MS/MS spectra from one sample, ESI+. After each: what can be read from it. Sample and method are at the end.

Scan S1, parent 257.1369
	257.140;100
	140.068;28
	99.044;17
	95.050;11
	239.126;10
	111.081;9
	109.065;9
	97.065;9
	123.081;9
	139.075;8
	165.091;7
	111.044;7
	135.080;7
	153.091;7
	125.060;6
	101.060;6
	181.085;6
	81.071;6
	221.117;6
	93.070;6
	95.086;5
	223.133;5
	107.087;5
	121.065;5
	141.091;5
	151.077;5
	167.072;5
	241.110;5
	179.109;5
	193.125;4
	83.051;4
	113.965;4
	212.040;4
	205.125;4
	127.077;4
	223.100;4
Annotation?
Tentative composition C13H21O5+. This ion alone may not settle the call. Confidence 0.90. It comes off at 1.4 min.
Peaks:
  257.140 = C13H21O5+ (precursor)
  221.117 = C13H17O3+ loss of 2 H2O
  181.085 = C10H13O3+ loss of C3H8O2
  165.091 = C10H13O2+ loss of C3H8O3
  141.091 = C8H13O2+
  139.075 = C8H11O2+
  125.060 = C7H9O2+
  121.065 = C8H9O+
  111.081 = C7H11O+
  111.044 = C6H7O2+
  109.065 = C7H9O+
  101.060 = C5H9O2+
  99.044 = C5H7O2+
  97.065 = C6H9O+
  95.086 = C7H11+
  95.050 = C6H7O+
  93.070 = C7H9+
  81.071 = C6H9+

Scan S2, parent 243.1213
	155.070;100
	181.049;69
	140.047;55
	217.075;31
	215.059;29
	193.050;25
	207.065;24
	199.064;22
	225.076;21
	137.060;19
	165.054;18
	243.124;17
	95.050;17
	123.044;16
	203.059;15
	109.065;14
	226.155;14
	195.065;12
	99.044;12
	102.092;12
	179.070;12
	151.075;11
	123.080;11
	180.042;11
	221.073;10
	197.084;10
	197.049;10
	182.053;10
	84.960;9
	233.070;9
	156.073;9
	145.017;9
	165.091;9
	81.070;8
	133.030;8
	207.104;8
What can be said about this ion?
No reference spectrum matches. No confident formula. By mass alone: 155.070 C8H11O3+, 123.044 C7H7O2+, 109.065 C7H9O+, 102.092 C5H12NO+, 99.044 C5H7O2+, 95.050 C6H7O+, 81.070 C6H9+. It comes off at 1.1 min.

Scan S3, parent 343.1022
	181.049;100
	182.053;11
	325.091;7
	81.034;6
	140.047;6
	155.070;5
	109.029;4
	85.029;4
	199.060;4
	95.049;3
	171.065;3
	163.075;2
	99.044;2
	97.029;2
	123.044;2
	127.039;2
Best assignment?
[M+H-H2O]+ of C15H20O10; a weak lead is COc1cc(C(=O)OCC2OC(O)C(O)C(O)C2O)cc(OC)c1O or something close to it. Confidence 0.52. It comes off at 2.1 min.
Peaks:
  325.091 = C15H17O8+ loss of H2O
  181.049 = C9H9O4+
  155.070 = C8H11O3+
  109.029 = C6H5O2+
  81.034 = C5H5O+
Possible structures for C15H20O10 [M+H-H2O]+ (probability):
  COc1cc(C(=O)OCC2OC(O)C(O)C(O)C2O)cc(OC)c1O, p=0.39
  Benzoic acid + 1O, 2MeO, O-Hex, COc1cc(C(=O)OC2OC(CO)C(O)C(O)C2O)cc(OC)c1O, p=0.05
  none of these, p=0.56

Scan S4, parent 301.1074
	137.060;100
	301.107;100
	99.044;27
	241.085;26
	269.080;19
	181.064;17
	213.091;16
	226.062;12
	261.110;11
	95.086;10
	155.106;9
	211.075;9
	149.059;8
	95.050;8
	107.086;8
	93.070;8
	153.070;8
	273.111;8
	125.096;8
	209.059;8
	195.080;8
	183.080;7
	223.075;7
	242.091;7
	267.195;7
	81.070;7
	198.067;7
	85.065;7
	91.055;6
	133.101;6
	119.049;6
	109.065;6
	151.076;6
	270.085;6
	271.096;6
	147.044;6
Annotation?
Tentative composition C17H17O5+. Confidence 0.80. It comes off at 3.6 min.
Peaks:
  301.107 = C17H17O5+ (precursor)
  273.111 = C16H17O4+ loss of CO
  271.096 = C16H15O4+ loss of CH2O
  269.080 = C16H13O4+ loss of CH4O
  241.085 = C15H13O3+ loss of C2H4O2
  226.062 = C14H10O3+•
  223.075 = C15H11O2+ loss of C2H6O3
  213.091 = C14H13O2+ loss of C3H4O3
  211.075 = C14H11O2+ loss of C3H6O3
  209.059 = C14H9O2+ loss of C3H8O3
  195.080 = C14H11O+
  183.080 = C13H11O+
  181.064 = C13H9O+
  153.070 = C12H9+
  151.076 = C9H11O2+
  149.059 = C9H9O2+
  147.044 = C9H7O2+
  137.060 = C8H9O2+
  119.049 = C8H7O+
  109.065 = C7H9O+
  107.086 = C8H11+
  99.044 = C5H7O2+
  95.086 = C7H11+
  95.050 = C6H7O+
  93.070 = C7H9+
  91.055 = C7H7+
  85.065 = C5H9O+
  81.070 = C6H9+
Possible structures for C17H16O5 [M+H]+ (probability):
  2,3-bis(4-hydroxy-3-methoxyphenyl)prop-2-enal, COc1cc(C=C(C=O)c2ccc(O)c(OC)c2)ccc1O, p=0.08
  COc1cc(C=Cc2cc(C=O)c(O)c(OC)c2)ccc1O, p=0.04
  none of these, p=0.88

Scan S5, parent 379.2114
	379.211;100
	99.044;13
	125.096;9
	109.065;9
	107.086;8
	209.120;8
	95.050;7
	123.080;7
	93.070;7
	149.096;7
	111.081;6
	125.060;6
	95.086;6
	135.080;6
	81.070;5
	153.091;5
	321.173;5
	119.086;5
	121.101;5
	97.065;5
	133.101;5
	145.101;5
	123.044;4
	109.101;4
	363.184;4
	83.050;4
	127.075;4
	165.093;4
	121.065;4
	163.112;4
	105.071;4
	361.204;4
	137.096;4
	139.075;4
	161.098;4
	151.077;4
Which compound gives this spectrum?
Likely formula C21H30O6 ([M+H]+, ion C21H31O6+). Confidence 0.75. It comes off at 3.1 min.
Peaks:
  379.211 = C21H31O6+ (precursor)
  163.112 = C11H15O+
  145.101 = C11H13+
  139.075 = C8H11O2+
  137.096 = C9H13O+
  127.075 = C7H11O2+
  125.060 = C7H9O2+
  123.044 = C7H7O2+
  121.065 = C8H9O+
  119.086 = C9H11+
  111.081 = C7H11O+
  109.101 = C8H13+
  109.065 = C7H9O+
  107.086 = C8H11+
  99.044 = C5H7O2+
  97.065 = C6H9O+
  95.086 = C7H11+
  95.050 = C6H7O+
  93.070 = C7H9+
  83.050 = C5H7O+
  81.070 = C6H9+

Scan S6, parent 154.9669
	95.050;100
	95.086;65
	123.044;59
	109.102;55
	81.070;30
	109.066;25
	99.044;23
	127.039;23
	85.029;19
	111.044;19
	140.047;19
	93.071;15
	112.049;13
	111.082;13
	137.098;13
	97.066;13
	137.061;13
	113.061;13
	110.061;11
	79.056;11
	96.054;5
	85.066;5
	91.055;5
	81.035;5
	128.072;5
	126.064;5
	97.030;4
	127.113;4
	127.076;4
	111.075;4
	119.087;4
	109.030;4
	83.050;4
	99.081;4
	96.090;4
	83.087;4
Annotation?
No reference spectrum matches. No confident formula. It comes off at 0.1 min.

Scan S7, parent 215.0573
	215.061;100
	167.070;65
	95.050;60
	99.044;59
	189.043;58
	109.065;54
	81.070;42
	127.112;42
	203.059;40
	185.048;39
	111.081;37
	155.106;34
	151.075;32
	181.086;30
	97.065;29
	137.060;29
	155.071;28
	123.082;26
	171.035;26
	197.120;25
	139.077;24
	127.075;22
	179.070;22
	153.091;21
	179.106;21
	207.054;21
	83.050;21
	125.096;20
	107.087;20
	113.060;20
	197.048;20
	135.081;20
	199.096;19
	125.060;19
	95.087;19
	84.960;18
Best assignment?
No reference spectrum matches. No confident formula. Losses from the precursor: H2O to 197.048, CH2O to 185.048. By mass alone: 137.060 C8H9O2+, 127.075 C7H11O2+, 125.060 C7H9O2+, 113.060 C6H9O2+, 111.081 C7H11O+, 109.065 C7H9O+, 99.044 C5H7O2+, 97.065 C6H9O+, 95.050 C6H7O+, 83.050 C5H7O+, 81.070 C6H9+. It comes off at 0.8 min.

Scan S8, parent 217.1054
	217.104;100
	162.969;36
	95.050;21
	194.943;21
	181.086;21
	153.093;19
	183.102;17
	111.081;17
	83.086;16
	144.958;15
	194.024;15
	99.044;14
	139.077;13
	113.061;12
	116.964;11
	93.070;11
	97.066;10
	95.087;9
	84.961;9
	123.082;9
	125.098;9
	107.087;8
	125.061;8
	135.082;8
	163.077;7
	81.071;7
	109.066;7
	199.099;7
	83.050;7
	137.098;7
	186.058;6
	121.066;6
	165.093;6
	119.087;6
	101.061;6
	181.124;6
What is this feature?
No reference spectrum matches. No confident formula. Losses from the precursor: 2 H2O to 181.086. By mass alone: 111.081 C7H11O+, 99.044 C5H7O2+, 93.070 C7H9+. It comes off at 1.1 min.

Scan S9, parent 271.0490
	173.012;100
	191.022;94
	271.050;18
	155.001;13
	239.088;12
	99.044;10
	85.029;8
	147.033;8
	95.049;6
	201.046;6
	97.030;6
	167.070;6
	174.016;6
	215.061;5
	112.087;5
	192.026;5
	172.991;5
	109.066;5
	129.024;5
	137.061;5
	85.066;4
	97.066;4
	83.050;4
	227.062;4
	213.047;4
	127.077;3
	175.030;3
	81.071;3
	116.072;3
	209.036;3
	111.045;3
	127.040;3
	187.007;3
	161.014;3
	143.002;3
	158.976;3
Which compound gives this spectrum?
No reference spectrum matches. No confident formula. By mass alone: 99.044 C5H7O2+, 95.049 C6H7O+, 85.029 C4H5O2+. It comes off at 0.6 min.

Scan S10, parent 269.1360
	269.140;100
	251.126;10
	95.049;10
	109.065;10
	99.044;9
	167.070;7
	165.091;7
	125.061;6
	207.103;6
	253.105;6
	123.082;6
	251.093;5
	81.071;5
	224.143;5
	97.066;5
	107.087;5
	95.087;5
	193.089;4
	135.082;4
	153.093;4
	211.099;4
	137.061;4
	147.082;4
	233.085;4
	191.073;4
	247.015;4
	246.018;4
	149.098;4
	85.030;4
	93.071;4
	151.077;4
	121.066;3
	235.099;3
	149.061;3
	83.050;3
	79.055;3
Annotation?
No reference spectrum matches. No confident formula. Losses from the precursor: H2O to 251.126. By mass alone: 99.044 C5H7O2+. It comes off at 1.4 min.

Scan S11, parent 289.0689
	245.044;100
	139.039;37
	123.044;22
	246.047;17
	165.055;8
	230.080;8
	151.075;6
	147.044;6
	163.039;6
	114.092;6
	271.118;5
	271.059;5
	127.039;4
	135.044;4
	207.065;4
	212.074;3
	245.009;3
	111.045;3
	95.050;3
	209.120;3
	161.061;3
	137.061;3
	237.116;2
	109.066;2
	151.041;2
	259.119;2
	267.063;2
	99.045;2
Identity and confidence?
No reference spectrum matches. Formula candidates: C15H13O6+ 0.74. The first would be C15H12O6 as [M+H]+. Assuming C15H13O6+: assigned ions: 271.059 C15H11O5+, 245.044 C13H9O5+, 165.055 C9H9O3+, 163.039 C9H7O3+, 147.044 C9H7O2+, 139.039 C7H7O3+, 135.044 C8H7O2+, 127.039 C6H7O3+, 123.044 C7H7O2+. It comes off at 1.1 min.

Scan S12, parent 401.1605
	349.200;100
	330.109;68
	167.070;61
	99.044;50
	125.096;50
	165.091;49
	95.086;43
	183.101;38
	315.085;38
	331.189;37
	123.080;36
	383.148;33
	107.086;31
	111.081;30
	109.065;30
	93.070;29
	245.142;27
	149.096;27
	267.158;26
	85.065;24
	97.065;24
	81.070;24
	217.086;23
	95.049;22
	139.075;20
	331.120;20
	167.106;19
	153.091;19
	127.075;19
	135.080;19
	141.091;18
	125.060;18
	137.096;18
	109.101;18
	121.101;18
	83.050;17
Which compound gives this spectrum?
Tentative composition C22H25O7+. Confidence 0.57. It comes off at 3.4 min.
Peaks:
  383.148 = C22H23O6+ loss of H2O
  330.109 = C18H18O6+•
  315.085 = C17H15O6+ loss of C5H10O
  217.086 = C13H13O3+
  183.101 = C10H15O3+
  167.106 = C10H15O2+
  167.070 = C9H11O3+
  165.091 = C10H13O2+
  141.091 = C8H13O2+
  139.075 = C8H11O2+
  137.096 = C9H13O+
  127.075 = C7H11O2+
  125.060 = C7H9O2+
  111.081 = C7H11O+
  109.101 = C8H13+
  109.065 = C7H9O+
  107.086 = C8H11+
  99.044 = C5H7O2+
  97.065 = C6H9O+
  95.086 = C7H11+
  95.049 = C6H7O+
  93.070 = C7H9+
  85.065 = C5H9O+
  83.050 = C5H7O+
  81.070 = C6H9+

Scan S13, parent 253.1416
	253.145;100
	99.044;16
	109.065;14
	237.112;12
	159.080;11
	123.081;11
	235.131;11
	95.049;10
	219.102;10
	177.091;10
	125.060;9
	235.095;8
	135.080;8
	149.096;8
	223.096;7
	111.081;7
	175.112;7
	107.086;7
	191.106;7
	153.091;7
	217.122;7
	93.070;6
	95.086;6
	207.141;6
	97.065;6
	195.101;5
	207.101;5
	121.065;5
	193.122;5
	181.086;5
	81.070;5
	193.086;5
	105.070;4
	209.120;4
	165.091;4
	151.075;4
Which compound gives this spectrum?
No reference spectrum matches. No confident formula. Losses from the precursor: H2O to 235.131, C2H6O to 207.101, C2H4O2 to 193.122. By mass alone: 125.060 C7H9O2+, 111.081 C7H11O+, 99.044 C5H7O2+, 97.065 C6H9O+, 95.086 C7H11+, 81.070 C6H9+. It comes off at 2.1 min.

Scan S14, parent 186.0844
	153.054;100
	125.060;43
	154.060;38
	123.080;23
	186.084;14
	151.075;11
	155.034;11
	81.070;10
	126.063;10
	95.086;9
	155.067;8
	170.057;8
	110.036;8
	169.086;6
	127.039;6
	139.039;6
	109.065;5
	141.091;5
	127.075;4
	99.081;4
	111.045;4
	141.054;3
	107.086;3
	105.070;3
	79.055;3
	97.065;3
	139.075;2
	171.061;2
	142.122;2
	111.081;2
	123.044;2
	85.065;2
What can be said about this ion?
Likely 3,4,5-Trimethoxyphenol, COc1cc(O)cc(OC)c1OC or a close isomer (C9H12O4, [M+H]+). The selected precursor is its M+1 isotope peak. Confidence 0.73. It comes off at 1.6 min.

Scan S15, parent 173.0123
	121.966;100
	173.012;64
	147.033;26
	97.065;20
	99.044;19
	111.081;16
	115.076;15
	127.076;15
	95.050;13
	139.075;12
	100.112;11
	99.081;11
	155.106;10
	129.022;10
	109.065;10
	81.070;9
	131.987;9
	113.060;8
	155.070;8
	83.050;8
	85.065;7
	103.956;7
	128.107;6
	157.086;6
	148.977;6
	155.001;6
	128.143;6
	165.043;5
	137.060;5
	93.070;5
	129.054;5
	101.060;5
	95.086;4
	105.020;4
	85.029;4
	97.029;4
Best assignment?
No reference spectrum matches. No confident formula. It comes off at 0.5 min.

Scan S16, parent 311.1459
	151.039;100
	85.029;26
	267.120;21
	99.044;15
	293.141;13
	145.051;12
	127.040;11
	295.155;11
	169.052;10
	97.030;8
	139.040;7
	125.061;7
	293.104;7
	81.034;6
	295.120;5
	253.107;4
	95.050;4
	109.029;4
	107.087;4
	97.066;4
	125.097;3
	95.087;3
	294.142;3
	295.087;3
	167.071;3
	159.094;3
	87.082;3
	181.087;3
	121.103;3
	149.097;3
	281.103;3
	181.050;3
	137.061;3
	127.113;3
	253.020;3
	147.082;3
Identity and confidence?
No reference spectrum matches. No confident formula. By mass alone: 99.044 C5H7O2+, 85.029 C4H5O2+. It comes off at 1.4 min.

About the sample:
Source given for the study: drinking fountain
Mass spectrometer: Q Exactive
Preparation in this study: Swabs of drinking fountains extracted and analysed by untargeted LC-MS/MS on a Q Exactive.
Setting: public drinking fountain
Material: drinking fountain swab
Data set: Wide MS Course Human Habitat Group 5
Keywords: Metabolomics, Meta-metabolimcs
